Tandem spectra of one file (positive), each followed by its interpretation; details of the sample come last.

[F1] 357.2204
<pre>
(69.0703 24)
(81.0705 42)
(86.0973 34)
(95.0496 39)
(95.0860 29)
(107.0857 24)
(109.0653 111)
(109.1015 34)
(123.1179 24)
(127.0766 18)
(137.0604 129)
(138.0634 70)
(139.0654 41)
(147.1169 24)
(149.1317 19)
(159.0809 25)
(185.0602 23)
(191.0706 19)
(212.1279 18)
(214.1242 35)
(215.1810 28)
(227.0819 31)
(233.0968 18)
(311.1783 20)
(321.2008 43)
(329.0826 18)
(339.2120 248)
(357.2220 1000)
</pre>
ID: Formula candidates: C18H33N2O3S+ (score 0.88, explains 81%). Top candidate: [M+H]+ of C18H32N2O3S. If C18H33N2O3S+: assigned ions: 339.2120 C18H31N2O2S+, 321.2008 C18H29N2OS+, 233.0968 C9H17N2O3S+, 215.1810 C16H23+, 191.0706 C11H11O3+, 185.0602 C12H9O2+, 159.0809 C11H11O+, 147.1169 C11H15+, 137.0604 C8H9O2+, 127.0766 C7H11O2+, 123.1179 C9H15+, 109.1015 C8H13+, 109.0653 C7H9O+, 107.0857 C8H11+, 95.0860 C7H11+, 95.0496 C6H7O+, 86.0973 C5H12N+, 81.0705 C6H9+, 69.0703 C5H9+. Precursor loses H2O to 339.2120, 2 H2O to 321.2008. Retention 11.3 min.

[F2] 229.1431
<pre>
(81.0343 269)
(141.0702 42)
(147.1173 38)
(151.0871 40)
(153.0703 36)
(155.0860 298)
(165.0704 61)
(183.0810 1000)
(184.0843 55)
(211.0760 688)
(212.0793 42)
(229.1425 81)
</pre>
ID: Best ion formula, uncertain: C12H21O4+. This ion alone may not settle the call. Much of the strong signal is not assigned to this ion. Retention 11.2 min.

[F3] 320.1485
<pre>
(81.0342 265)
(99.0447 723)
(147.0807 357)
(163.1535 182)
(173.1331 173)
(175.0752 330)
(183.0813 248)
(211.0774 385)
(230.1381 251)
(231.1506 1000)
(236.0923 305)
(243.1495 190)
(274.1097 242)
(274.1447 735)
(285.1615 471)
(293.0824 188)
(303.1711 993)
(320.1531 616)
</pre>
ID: Precursor loses CH2O2 to 274.1447. Fragments with one fitting formula: 173.1331 C13H17+, 99.0447 C5H7O2+, 81.0342 C5H5O+. Retention 11.2 min.

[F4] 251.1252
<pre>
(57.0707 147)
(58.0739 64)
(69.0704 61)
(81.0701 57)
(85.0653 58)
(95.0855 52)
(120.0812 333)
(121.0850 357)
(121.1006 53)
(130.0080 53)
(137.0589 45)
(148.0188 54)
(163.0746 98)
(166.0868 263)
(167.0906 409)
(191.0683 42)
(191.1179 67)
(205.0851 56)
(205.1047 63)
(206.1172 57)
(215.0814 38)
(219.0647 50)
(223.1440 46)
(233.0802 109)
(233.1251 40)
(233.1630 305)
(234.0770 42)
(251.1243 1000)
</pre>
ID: Precursor loses C2H6O to 205.0851. Fragments with one fitting formula: 120.0812 C8H10N+, 95.0855 C7H11+, 85.0653 C5H9O+, 81.0701 C6H9+, 69.0704 C5H9+, 57.0707 C4H9+. Often a marker: 120.0812 (phenylalanine immonium); isomers are possible. Retention 11.3 min.

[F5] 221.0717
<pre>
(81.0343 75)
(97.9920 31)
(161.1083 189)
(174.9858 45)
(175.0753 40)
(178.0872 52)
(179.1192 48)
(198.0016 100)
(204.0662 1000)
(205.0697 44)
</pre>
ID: Fragments with one fitting formula: 81.0343 C5H5O+. Retention 11.2 min.

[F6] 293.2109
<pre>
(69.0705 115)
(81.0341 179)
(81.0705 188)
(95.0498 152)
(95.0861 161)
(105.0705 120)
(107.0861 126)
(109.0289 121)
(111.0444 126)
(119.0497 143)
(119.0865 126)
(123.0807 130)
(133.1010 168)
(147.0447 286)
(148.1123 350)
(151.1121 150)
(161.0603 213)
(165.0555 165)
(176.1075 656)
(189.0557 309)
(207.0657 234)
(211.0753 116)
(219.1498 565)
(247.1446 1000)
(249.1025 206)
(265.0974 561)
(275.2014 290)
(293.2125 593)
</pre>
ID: Composition C18H29O3+; not identified further. A better scan would help confirm this. Retention 11.3 min.

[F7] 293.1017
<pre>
(69.0705 331) (C5H9+)
(81.0704 407) (C6H9+)
(93.0704 317) (C7H9+)
(95.0497 389) (C6H7O+)
(95.0863 499) (C7H11+)
(107.0858 388) (C8H11+)
(109.1014 276) (C8H13+)
(111.0443 331) (C6H7O2+)
(119.0857 265) (C9H11+)
(121.1015 288) (C9H13+)
(133.1014 285) (C10H13+)
(136.0756 434)
(137.0793 367)
(147.0444 602) (C9H7O2+)
(147.1169 310) (C11H15+)
(148.1121 441)
(149.0961 332) (C10H13O+)
(151.1120 344)
(161.0609 484) (C10H9O2+)
(163.1119 291) (C11H15O+)
(165.0561 478) (C9H9O3+)
(173.1332 280)
(176.1073 841)
(189.0551 574) (C11H9O3+)
(207.0650 544)
(219.1508 627)
(247.1434 666)
(275.2016 1000)
</pre>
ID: Best ion formula, uncertain: C15H17O6+. This ion alone may not settle the call. Retention 11.2 min.

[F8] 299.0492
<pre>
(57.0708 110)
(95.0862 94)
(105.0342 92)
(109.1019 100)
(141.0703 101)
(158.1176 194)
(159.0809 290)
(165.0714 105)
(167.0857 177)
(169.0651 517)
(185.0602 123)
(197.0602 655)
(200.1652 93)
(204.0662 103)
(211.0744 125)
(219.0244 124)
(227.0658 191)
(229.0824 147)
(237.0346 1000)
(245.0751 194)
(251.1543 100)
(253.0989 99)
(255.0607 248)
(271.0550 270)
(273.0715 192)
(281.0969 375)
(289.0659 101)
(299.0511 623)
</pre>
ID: Formula candidates: C15H11N2O3S+ (score 0.30, explains 54%). Precursor loses CO to 271.0550, CO2 to 255.0607. Fragments with one fitting formula: 141.0703 C11H9+, 95.0862 C7H11+. Retention 11.2 min.

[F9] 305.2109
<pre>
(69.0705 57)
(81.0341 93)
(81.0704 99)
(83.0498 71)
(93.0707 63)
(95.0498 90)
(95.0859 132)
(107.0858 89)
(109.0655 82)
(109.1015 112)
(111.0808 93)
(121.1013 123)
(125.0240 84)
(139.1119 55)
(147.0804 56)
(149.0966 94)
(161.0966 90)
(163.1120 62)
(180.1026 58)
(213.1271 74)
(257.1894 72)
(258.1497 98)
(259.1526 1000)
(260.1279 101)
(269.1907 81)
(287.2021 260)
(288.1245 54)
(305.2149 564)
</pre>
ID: Precursor loses H2O to 287.2021. Fragments with one fitting formula: 149.0966 C10H13O+, 125.0240 C6H5O3+, 121.1013 C9H13+, 111.0808 C7H11O+, 109.1015 C8H13+, 109.0655 C7H9O+, 107.0858 C8H11+, 95.0859 C7H11+, 95.0498 C6H7O+, 93.0707 C7H9+, 83.0498 C5H7O+, 81.0704 C6H9+, 81.0341 C5H5O+, 69.0705 C5H9+. Retention 11.2 min.

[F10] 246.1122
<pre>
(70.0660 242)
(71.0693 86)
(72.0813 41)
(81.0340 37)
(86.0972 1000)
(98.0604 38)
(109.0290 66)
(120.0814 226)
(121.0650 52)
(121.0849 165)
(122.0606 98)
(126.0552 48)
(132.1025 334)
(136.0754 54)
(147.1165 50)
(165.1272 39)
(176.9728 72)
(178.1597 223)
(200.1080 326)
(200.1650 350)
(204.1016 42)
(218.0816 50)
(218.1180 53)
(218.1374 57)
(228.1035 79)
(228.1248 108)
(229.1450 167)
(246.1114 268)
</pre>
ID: Best ion formula, uncertain: C14H16NO3+. Retention 11.2 min.

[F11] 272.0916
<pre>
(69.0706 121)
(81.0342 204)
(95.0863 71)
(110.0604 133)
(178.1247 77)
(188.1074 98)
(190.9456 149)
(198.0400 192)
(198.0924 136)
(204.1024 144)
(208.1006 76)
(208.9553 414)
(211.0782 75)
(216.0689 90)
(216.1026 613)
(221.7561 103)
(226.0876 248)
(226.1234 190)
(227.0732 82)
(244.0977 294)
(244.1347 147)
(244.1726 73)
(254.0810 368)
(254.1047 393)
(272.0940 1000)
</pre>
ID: Best ion formula, uncertain: C15H14NO4+. Retention 11.2 min.

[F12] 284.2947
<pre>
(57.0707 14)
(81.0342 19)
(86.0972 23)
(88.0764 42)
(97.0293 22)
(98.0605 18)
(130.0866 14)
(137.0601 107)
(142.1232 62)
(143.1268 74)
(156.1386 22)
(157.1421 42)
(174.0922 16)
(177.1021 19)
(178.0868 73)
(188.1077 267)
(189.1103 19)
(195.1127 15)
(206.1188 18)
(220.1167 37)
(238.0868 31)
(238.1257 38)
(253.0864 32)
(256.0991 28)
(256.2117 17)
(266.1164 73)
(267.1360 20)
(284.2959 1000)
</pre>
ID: Fragments with one fitting formula: 142.1232 C8H16NO+, 88.0764 C4H10NO+, 86.0972 C5H12N+, 81.0342 C5H5O+, 57.0707 C4H9+. Retention 11.2 min.

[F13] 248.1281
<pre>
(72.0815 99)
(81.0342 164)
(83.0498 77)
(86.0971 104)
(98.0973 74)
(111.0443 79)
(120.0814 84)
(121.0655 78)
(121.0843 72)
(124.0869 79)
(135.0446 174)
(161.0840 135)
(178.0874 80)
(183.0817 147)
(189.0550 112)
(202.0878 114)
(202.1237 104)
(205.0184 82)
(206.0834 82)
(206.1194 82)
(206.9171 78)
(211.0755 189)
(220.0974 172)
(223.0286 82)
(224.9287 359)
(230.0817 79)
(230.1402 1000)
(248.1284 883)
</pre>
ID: Precursor loses C2H4 to 220.0974, CH2O2 to 202.1237, C2H6O to 202.0878, C3H9N to 189.0550. Fragments with one fitting formula: 124.0869 C6H10N3+, 121.0655 C8H9O+, 120.0814 C8H10N+, 111.0443 C6H7O2+, 98.0973 C6H12N+, 86.0971 C5H12N+, 83.0498 C5H7O+, 81.0342 C5H5O+, 72.0815 C4H10N+. Retention 11.3 min.

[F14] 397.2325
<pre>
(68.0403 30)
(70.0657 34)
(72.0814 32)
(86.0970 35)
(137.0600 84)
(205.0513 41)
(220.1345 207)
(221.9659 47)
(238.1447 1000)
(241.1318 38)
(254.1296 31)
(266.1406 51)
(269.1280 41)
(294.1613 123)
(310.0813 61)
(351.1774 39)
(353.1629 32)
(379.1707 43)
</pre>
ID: Unassigned. Retention 11.2 min.

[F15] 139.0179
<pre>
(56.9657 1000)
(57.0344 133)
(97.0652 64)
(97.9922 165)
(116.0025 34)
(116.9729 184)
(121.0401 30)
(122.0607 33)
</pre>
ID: Probably not a sample metabolite as such: calcium adduct ion, CaC4H7N2O+. Retention 11.2 min.

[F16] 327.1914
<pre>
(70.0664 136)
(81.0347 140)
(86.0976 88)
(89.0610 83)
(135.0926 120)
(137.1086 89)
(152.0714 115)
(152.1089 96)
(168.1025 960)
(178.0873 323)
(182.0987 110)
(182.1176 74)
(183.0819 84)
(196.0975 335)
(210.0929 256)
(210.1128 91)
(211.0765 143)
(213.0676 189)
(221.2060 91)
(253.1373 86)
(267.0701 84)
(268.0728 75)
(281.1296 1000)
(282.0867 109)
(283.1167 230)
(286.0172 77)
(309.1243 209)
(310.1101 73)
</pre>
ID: Fragments with one fitting formula: 152.0714 C8H10NO2+, 137.1086 C8H13N2+, 135.0926 C8H11N2+. Retention 11.3 min.

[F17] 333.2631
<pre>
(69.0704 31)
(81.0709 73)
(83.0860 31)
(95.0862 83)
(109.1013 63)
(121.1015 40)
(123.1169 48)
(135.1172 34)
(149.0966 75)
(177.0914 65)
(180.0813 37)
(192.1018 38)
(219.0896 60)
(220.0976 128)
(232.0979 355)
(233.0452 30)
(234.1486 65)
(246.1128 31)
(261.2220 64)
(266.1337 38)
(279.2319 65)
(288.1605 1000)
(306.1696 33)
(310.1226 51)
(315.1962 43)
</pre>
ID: Best ion formula, uncertain: C18H37O5+. This ion alone may not settle the call. Much of the strong signal is not assigned to this ion. Retention 11.3 min.

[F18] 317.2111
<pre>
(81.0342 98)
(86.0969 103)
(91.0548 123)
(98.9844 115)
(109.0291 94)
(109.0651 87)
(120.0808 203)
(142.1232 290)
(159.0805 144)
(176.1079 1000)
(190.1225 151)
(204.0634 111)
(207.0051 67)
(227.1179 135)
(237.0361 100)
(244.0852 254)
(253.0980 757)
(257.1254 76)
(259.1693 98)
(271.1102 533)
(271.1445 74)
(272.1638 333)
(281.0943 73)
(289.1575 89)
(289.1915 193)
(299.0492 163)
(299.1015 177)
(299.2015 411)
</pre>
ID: Precursor loses H2O to 299.2015. Fragments with one fitting formula: 142.1232 C8H16NO+, 109.0651 C7H9O+, 109.0291 C6H5O2+, 91.0548 C7H7+, 86.0969 C5H12N+, 81.0342 C5H5O+. Retention 11.2 min.

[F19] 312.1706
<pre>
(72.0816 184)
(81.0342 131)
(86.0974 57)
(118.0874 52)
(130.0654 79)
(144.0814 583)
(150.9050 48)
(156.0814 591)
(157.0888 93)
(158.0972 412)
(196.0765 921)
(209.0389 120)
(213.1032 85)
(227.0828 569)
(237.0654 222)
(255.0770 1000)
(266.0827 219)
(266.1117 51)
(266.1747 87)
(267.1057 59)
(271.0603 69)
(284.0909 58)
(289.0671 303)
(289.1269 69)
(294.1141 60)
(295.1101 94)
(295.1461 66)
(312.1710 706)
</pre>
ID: Fragments with one fitting formula: 158.0972 C11H12N+, 156.0814 C11H10N+, 144.0814 C10H10N+, 130.0654 C9H8N+, 118.0874 C5H12NO2+, 86.0974 C5H12N+, 81.0342 C5H5O+, 72.0816 C4H10N+. Retention 11.2 min.

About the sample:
Source given for the study: cereal vinegar sediment (food)
MS platform: Q Exactive HF-X
Study design: Untargeted LC-MS/MS profiling of the metabolite composition of cereal vinegar sediment, a precipitate from traditional grain vinegar. Runs are replicate extracts of the same sediment in positive mode; the hepatoprotective mouse study is not part of these runs.
Preparation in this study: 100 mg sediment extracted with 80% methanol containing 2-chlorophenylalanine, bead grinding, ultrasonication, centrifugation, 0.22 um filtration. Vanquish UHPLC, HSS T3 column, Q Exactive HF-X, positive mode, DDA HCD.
This injection: material: cereal vinegar sediment; extract: 80% methanol; method: positive mode, HSS T3, Q Exactive HF-X
Project: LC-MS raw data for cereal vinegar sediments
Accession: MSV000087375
